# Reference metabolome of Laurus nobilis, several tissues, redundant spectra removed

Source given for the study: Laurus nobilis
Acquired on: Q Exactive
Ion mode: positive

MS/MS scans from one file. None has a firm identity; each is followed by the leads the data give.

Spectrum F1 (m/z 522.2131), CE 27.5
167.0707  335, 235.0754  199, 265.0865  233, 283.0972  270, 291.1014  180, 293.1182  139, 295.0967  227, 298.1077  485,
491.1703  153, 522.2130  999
Low-mass fragments fit 167.0707 C9H11O3+.

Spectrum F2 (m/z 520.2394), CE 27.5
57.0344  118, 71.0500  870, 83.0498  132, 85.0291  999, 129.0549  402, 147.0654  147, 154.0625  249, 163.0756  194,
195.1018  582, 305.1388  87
Tentatively C=CCc1cc(OC)c(OC2OC(COC3OC(C)C(O)C(O)C3O)C(O)C(O)C2O)c(OC)c1 or a related isomer (C23H34O12, [M+NH4]+). Likely class: Organooxygen compounds.
Candidates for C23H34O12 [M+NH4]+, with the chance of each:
- 0.38 C=CCc1cc(OC)c(OC2OC(COC3OC(C)C(O)C(O)C3O)C(O)C(O)C2O)c(OC)c1
- 0.62 other
Assigned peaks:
- 57.0344: C3H5O+
- 71.0500: C4H7O+
- 83.0498: C5H7O+
- 85.0291: C4H5O2+
- 129.0549: C6H9O3+
- 147.0654: C6H11O4+
- 154.0625: C8H10O3+•
- 163.0756: C10H11O2+
- 195.1018: C11H15O3+

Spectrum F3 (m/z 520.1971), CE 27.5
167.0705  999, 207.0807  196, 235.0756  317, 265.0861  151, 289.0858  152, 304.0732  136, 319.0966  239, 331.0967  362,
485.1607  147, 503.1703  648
Mass differences fit H2O + NH3 to 485.1607. Ranked ion formulas (unconfirmed): C29H30NO8+, score 0.88; C21H34N3O10S+, score 0.08. If C29H30NO8+: assigned ions: 503.1703 C29H27O8+, 485.1607 C29H25O7+, 331.0967 C21H15O4+, 319.0966 C20H15O4+, 289.0858 C19H13O3+, 265.0861 C17H13O3+, 235.0756 C16H11O2+, 207.0807 C15H11O+, 167.0705 C9H11O3+.

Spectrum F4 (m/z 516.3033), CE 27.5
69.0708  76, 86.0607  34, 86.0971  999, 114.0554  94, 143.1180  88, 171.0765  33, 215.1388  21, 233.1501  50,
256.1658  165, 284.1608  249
Low-mass fragments fit 143.1180 C7H15N2O+, 114.0554 C5H8NO2+.

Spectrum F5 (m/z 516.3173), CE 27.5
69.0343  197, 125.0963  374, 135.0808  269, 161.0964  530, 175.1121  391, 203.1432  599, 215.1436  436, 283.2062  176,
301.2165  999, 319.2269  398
Low-mass fragments fit 135.0808 C9H11O+, 125.0963 C8H13O+. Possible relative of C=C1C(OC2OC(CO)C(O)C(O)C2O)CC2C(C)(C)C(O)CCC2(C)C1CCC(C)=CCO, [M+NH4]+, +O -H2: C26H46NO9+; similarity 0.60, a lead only.

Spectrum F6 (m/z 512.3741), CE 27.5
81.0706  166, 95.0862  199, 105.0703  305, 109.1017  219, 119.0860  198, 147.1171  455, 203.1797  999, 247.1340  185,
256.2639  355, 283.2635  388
Tentative composition C32H50NO4+.
Assigned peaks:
- 81.0706: C6H9+
- 95.0862: C7H11+
- 105.0703: C8H9+
- 109.1017: C8H13+
- 119.0860: C9H11+
- 147.1171: C11H15+
- 203.1797: C15H23+
- 247.1340: C15H19O3+
- 256.2639: C16H34NO+
- 283.2635: C18H35O2+

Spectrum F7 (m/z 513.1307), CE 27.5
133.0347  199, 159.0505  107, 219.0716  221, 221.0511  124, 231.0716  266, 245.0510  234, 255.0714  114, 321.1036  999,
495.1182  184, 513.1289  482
Ranked ion formulas (unconfirmed): C23H26N2NaO8S+, score 0.67. Top candidate: [M+Na]+ of C23H26N2O8S.

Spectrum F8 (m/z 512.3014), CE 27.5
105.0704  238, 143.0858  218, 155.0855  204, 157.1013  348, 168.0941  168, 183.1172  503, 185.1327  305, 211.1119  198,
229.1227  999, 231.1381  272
Ranked ion formulas (unconfirmed): C30H42NO6+, score 0.75. If C30H42NO6+: fragments: 231.1381 C15H19O2+, 229.1227 C15H17O2+, 211.1119 C15H15O+, 185.1327 C14H17+, 183.1172 C14H15+, 157.1013 C12H13+, 155.0855 C12H11+, 143.0858 C11H11+, 105.0704 C8H9+.

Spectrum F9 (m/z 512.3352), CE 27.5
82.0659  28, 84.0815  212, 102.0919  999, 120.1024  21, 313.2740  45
Ranked ion formulas (unconfirmed): C24H51NO8P+, score 0.56. Top candidate: [M+H]+ of C24H50NO8P. If C24H51NO8P+: peaks explained: 313.2740 C19H37O3+, 102.0919 C5H12NO+, 84.0815 C5H10N+.

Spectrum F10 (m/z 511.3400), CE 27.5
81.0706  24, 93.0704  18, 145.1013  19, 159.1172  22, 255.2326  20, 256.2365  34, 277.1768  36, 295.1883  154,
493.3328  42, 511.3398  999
Tentative composition C30H48NaO5+.
Assigned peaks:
- 81.0706: C6H9+
- 93.0704: C7H9+
- 145.1013: C11H13+
- 159.1172: C12H15+
- 255.2326: C16H31O2+
- 295.1883: C15H28NaO4+
- 511.3398: C30H48NaO5+ precursor

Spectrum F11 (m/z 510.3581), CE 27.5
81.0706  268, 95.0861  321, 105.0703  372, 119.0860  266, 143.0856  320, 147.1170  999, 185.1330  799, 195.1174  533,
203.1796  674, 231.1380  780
Tentative composition C32H48NO4+.
Assigned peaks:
- 81.0706: C6H9+
- 95.0861: C7H11+
- 105.0703: C8H9+
- 119.0860: C9H11+
- 143.0856: C11H11+
- 147.1170: C11H15+
- 185.1330: C14H17+
- 195.1174: C15H15+
- 203.1796: C15H23+
- 231.1380: C15H19O2+

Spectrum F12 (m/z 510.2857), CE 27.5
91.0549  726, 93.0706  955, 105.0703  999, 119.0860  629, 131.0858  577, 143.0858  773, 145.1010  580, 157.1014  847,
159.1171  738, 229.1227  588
Tentative composition C30H40NO6+.
Assigned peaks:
- 91.0549: C7H7+
- 93.0706: C7H9+
- 105.0703: C8H9+
- 119.0860: C9H11+
- 131.0858: C10H11+
- 143.0858: C11H11+
- 145.1010: C11H13+
- 157.1014: C12H13+
- 159.1171: C12H15+
- 229.1227: C15H17O2+

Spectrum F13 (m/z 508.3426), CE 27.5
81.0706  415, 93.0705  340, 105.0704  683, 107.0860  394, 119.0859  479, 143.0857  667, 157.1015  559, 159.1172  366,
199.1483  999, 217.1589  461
Tentative composition C32H46NO4+.
Assigned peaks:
- 81.0706: C6H9+
- 93.0705: C7H9+
- 105.0704: C8H9+
- 107.0860: C8H11+
- 119.0859: C9H11+
- 143.0857: C11H11+
- 157.1015: C12H13+
- 159.1172: C12H15+
- 199.1483: C15H19+
- 217.1589: C15H21O+

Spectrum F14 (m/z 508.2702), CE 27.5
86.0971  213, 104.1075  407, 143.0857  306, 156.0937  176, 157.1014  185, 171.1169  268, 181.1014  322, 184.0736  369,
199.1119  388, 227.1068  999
Ranked ion formulas (unconfirmed): C30H38NO6+, score 0.77; C25H43NNaO6S+, score 0.09. If C30H38NO6+: main product ions: 227.1068 C15H15O2+, 199.1119 C14H15O+, 181.1014 C14H13+, 171.1169 C13H15+, 157.1014 C12H13+, 143.0857 C11H11+, 104.1075 C5H14NO+, 86.0971 C5H12N+.

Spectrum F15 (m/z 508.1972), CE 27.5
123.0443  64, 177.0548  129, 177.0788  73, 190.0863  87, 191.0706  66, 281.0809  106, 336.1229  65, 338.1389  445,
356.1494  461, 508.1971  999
Ion C28H30NO8+, likely [M+H]+ of C28H29NO8; structure open.
Assigned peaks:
- 123.0443: C7H7O2+
- 177.0548: C10H9O3+
- 177.0788: C10H11NO2+•
- 190.0863: C11H12NO2+
- 191.0706: C11H11O3+
- 281.0809: C17H13O4+
- 336.1229: C20H18NO4+
- 338.1389: C20H20NO4+
- 356.1494: C20H22NO5+
- 508.1971: C28H30NO8+ precursor

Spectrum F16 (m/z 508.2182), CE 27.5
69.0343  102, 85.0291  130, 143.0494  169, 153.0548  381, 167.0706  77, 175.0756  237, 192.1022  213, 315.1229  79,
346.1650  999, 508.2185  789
Ion C25H34NO10+, likely [M+H]+ of C25H33NO10; structure open.
Assigned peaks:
- 69.0343: C4H5O+
- 85.0291: C4H5O2+
- 143.0494: C10H7O+
- 153.0548: C8H9O3+
- 167.0706: C9H11O3+
- 175.0756: C11H11O2+
- 192.1022: C11H14NO2+
- 315.1229: C18H19O5+
- 346.1650: C19H24NO5+
- 508.2185: C25H34NO10+ precursor

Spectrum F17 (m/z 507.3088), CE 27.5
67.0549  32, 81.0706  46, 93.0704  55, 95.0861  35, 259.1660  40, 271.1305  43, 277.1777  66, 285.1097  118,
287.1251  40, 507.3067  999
Low-mass fragments fit 95.0861 C7H11+, 93.0704 C7H9+.

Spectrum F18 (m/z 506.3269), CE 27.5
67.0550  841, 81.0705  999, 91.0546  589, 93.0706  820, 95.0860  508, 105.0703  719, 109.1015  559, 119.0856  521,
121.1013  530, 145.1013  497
Tentative composition C32H44NO4+.
Assigned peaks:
- 67.0550: C5H7+
- 81.0705: C6H9+
- 91.0546: C7H7+
- 93.0706: C7H9+
- 95.0860: C7H11+
- 105.0703: C8H9+
- 109.1015: C8H13+
- 119.0856: C9H11+
- 121.1013: C9H13+
- 145.1013: C11H13+

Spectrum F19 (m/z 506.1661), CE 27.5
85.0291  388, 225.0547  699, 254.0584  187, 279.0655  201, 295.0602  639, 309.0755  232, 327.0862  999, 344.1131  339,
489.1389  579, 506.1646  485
Tentative composition C24H28NO11+.
Assigned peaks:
- 85.0291: C4H5O2+
- 225.0547: C14H9O3+
- 254.0584: C15H10O4+•
- 279.0655: C17H11O4+
- 295.0602: C17H11O5+
- 327.0862: C18H15O6+
- 344.1131: C18H18NO6+
- 489.1389: C24H25O11+ (NH3 lost)
- 506.1646: C24H28NO11+ precursor

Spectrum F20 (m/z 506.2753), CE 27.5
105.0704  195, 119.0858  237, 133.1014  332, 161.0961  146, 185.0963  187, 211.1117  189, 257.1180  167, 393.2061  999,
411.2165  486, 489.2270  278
Ion C27H40NO8+, likely [M+NH4]+ of C27H36O8; structure open.
Assigned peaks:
- 105.0704: C8H9+
- 119.0858: C9H11+
- 133.1014: C10H13+
- 161.0961: C11H13O+
- 185.0963: C13H13O+
- 211.1117: C15H15O+
- 257.1180: C16H17O3+
- 393.2061: C25H29O4+
- 411.2165: C25H31O5+ (C2H9NO3 lost)

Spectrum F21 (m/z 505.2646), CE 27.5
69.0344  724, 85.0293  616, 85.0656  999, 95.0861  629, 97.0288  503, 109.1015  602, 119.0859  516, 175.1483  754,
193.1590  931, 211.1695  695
Ion C24H41O11+, likely [M+H]+ of C24H40O11; structure open.
Assigned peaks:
- 69.0344: C4H5O+
- 85.0293: C4H5O2+
- 85.0656: C5H9O+
- 95.0861: C7H11+
- 97.0288: C5H5O2+
- 109.1015: C8H13+
- 119.0859: C9H11+
- 175.1483: C13H19+
- 193.1590: C13H21O+
- 211.1695: C13H23O2+

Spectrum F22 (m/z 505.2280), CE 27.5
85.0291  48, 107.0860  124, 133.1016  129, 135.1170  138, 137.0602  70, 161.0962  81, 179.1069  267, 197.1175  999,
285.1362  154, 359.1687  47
Tentative composition C23H37O12+.
Assigned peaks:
- 85.0291: C4H5O2+
- 107.0860: C8H11+
- 133.1016: C10H13+
- 135.1170: C10H15+
- 137.0602: C8H9O2+
- 161.0962: C11H13O+
- 179.1069: C11H15O2+
- 197.1175: C11H17O3+

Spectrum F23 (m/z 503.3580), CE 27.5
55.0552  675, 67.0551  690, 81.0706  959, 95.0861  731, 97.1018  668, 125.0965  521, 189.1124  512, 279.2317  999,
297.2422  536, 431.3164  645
Ion C27H51O8+, likely [M+H]+ of C27H50O8; structure open.
Assigned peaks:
- 55.0552: C4H7+
- 67.0551: C5H7+
- 81.0706: C6H9+
- 95.0861: C7H11+
- 97.1018: C7H13+
- 125.0965: C8H13O+
- 189.1124: C9H17O4+
- 279.2317: C18H31O2+
- 297.2422: C18H33O3+
- 431.3164: C27H43O4+ (H8O4 lost)

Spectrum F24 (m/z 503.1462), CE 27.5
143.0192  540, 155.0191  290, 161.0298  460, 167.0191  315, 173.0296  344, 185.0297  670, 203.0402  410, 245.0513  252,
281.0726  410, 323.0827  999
Mass differences fit C6H12O6 to 323.0827. Ranked ion formulas (unconfirmed): C22H28N2NaO8S+, score 0.15.

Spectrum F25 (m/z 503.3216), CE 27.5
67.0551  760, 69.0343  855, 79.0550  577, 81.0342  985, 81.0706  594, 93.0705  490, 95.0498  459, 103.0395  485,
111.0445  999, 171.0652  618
Tentative composition C26H47O9+.
Assigned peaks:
- 67.0551: C5H7+
- 69.0343: C4H5O+
- 79.0550: C6H7+
- 81.0342: C5H5O+
- 81.0706: C6H9+
- 93.0705: C7H9+
- 95.0498: C6H7O+
- 103.0395: C4H7O3+
- 111.0445: C6H7O2+
- 171.0652: C8H11O4+

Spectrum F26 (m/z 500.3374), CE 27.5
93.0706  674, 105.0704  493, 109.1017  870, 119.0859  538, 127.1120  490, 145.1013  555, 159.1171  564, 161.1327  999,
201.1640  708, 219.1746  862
Ion C30H46NO5+, likely [M+NH4]+ of C30H42O5; structure open.
Assigned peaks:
- 93.0706: C7H9+
- 105.0704: C8H9+
- 109.1017: C8H13+
- 119.0859: C9H11+
- 127.1120: C8H15O+
- 145.1013: C11H13+
- 159.1171: C12H15+
- 161.1327: C12H17+
- 201.1640: C15H21+
- 219.1746: C15H23O+

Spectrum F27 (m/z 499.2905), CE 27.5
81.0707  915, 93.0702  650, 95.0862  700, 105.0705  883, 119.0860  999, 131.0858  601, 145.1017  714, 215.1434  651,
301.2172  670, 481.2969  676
Tentative composition C26H43O9+.
Assigned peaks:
- 81.0707: C6H9+
- 93.0702: C7H9+
- 95.0862: C7H11+
- 105.0705: C8H9+
- 119.0860: C9H11+
- 131.0858: C10H11+
- 145.1017: C11H13+
- 215.1434: C15H19O+
- 301.2172: C20H29O2+

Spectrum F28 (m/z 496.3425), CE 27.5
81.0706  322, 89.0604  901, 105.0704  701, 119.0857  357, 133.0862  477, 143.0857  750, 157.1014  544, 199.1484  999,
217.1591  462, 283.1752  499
Tentative composition C31H46NO4+.
Assigned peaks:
- 81.0706: C6H9+
- 105.0704: C8H9+
- 119.0857: C9H11+
- 143.0857: C11H11+
- 157.1014: C12H13+
- 199.1484: C15H19+
- 217.1591: C15H21O+

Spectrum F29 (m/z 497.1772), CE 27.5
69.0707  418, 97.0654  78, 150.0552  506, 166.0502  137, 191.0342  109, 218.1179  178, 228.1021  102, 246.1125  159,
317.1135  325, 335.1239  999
Ion C22H29N2O11+, likely [M+H]+ of C22H28N2O11; structure open.
Assigned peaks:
- 69.0707: C5H9+
- 97.0654: C6H9O+
- 150.0552: C8H8NO2+
- 166.0502: C8H8NO3+
- 191.0342: C10H7O4+
- 218.1179: C13H16NO2+
- 228.1021: C14H14NO2+
- 246.1125: C14H16NO3+
- 317.1135: C16H17N2O5+
- 335.1239: C16H19N2O6+

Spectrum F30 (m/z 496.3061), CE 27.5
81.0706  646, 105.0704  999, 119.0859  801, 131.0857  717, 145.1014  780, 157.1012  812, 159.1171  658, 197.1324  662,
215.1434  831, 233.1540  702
Tentative composition C30H42NO5+.
Assigned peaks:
- 81.0706: C6H9+
- 105.0704: C8H9+
- 119.0859: C9H11+
- 131.0857: C10H11+
- 145.1014: C11H13+
- 157.1012: C12H13+
- 159.1171: C12H15+
- 197.1324: C15H17+
- 215.1434: C15H19O+
- 233.1540: C15H21O2+

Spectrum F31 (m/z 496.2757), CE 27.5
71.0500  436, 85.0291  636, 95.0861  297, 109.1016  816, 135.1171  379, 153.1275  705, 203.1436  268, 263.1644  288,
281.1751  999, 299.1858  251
Ion C22H42NO11+, likely [M+NH4]+ of C22H38O11; structure open.
Assigned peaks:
- 71.0500: C4H7O+
- 85.0291: C4H5O2+
- 95.0861: C7H11+
- 109.1016: C8H13+
- 135.1171: C10H15+
- 153.1275: C10H17O+
- 203.1436: C14H19O+
- 263.1644: C16H23O3+
- 299.1858: C16H27O5+

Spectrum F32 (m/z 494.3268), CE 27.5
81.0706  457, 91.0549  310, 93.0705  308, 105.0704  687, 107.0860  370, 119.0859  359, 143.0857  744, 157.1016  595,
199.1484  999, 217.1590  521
Tentative composition C31H44NO4+.
Assigned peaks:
- 81.0706: C6H9+
- 91.0549: C7H7+
- 93.0705: C7H9+
- 105.0704: C8H9+
- 107.0860: C8H11+
- 119.0859: C9H11+
- 143.0857: C11H11+
- 157.1016: C12H13+
- 199.1484: C15H19+
- 217.1590: C15H21O+

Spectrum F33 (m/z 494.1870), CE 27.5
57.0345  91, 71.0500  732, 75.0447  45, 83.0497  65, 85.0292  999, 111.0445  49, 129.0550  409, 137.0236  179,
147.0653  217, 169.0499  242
Tentatively COc1cc(C(=O)O)ccc1OC1OC(CO)C(O)C(O)C1OC1OC(C)C(O)C(O)C1O or a related isomer (C20H28O13, [M+NH4]+). Likely class: Tannins.
Assigned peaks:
- 57.0345: C3H5O+
- 71.0500: C4H7O+
- 75.0447: C3H7O2+
- 83.0497: C5H7O+
- 85.0292: C4H5O2+
- 111.0445: C6H7O2+
- 129.0550: C6H9O3+
- 137.0236: C7H5O3+
- 147.0653: C6H11O4+
- 169.0499: C8H9O4+

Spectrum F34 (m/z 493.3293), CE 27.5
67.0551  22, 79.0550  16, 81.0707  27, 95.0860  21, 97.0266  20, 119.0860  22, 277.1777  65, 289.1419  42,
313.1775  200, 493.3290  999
Tentative composition C30H46NaO4+.
Assigned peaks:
- 67.0551: C5H7+
- 79.0550: C6H7+
- 81.0707: C6H9+
- 95.0860: C7H11+
- 97.0266: C3H6NaO2+
- 119.0860: C9H11+
- 277.1777: C15H26NaO3+
- 289.1419: C15H22NaO4+
- 313.1775: C18H26NaO3+
- 493.3290: C30H46NaO4+ precursor
